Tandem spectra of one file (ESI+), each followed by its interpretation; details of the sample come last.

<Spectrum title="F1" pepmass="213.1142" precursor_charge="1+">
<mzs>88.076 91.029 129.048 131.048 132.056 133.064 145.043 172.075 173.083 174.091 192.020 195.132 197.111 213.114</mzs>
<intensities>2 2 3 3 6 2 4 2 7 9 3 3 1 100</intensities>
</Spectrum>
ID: Best ion formula, uncertain: C12H13N4+. This ion alone may not settle the call. Estimated probability 0.66. Observed at 496 s.
Peak assignments: 91.029 C5H3N2+ | 131.048 C7H5N3+• | 132.056 C7H6N3+ (loss of C5H7N) | 133.064 C7H7N3+• | 172.075 C9H8N4+• | 173.083 C9H9N4+ (loss of C3H4) | 174.091 C9H10N4+• | 213.114 C12H13N4+ precursor

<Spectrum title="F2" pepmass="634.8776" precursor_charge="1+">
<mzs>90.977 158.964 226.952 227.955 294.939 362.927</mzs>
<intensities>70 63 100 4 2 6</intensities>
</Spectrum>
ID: Likely inorganic or metal-containing ion. Estimated probability 0.80. Observed at 497 s.

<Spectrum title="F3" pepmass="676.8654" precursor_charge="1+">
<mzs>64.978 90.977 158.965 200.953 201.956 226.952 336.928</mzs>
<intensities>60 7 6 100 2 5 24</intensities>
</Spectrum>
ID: Likely inorganic or metal-containing ion. Estimated probability 0.80. Observed at 499 s.

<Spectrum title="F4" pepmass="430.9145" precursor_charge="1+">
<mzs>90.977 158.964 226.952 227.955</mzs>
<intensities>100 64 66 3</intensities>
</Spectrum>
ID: Likely salt cluster ion: C6H6O12Na7+. Estimated probability 0.84. Observed at 497 s.

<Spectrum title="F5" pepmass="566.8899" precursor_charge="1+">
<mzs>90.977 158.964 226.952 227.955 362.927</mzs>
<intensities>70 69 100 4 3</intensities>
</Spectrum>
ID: Likely inorganic or metal-containing ion. Estimated probability 0.80. Observed at 496 s.

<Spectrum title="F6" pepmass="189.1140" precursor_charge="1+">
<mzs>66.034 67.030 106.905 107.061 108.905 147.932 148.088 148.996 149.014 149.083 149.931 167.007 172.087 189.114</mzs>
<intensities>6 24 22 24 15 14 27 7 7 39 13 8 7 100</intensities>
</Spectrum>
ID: Best ion formula, uncertain: C10H13N4+. Estimated probability 0.69. Observed at 498 s.
Peak assignments: 66.034 C4H4N+ | 67.030 C3H3N2+ | 107.061 C6H7N2+ (loss of C4H6N2) | 148.088 C8H10N3+ (loss of C2H3N) | 149.083 C7H9N4+ (loss of C3H4) | 172.087 C10H10N3+ (loss of NH3) | 189.114 C10H13N4+ precursor

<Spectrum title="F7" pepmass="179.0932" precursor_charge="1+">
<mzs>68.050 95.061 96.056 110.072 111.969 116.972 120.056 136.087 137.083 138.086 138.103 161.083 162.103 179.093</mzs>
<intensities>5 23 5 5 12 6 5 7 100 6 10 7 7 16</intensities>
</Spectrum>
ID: Ion C8H11N4O+, likely [M+H]+ of C8H10N4O; structure open. This scan alone may not settle the call. Estimated probability 0.79. Observed at 496 s.
Peak assignments: 68.050 C4H6N+ | 95.061 C5H7N2+ (loss of C3H4N2O) | 96.056 C4H6N3+ (loss of C4H5NO) | 110.072 C5H8N3+ (loss of C3H3NO) | 120.056 C6H6N3+ (loss of C2H5NO) | 136.087 C7H10N3+ (loss of HNCO) | 137.083 C6H9N4+ (loss of C2H2O) | 161.083 C8H9N4+ (loss of H2O) | 179.093 C8H11N4O+ precursor

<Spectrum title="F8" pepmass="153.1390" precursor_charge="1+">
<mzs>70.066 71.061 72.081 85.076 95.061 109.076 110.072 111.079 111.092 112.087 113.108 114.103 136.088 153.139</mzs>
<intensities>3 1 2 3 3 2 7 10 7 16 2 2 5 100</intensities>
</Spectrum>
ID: Best ion formula, uncertain: C9H17N2+. Observed at 497 s.

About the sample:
Acquired on: Q Exactive
Method: Q Exactive, C18 reverse phase, positive mode
Run type: blank
Data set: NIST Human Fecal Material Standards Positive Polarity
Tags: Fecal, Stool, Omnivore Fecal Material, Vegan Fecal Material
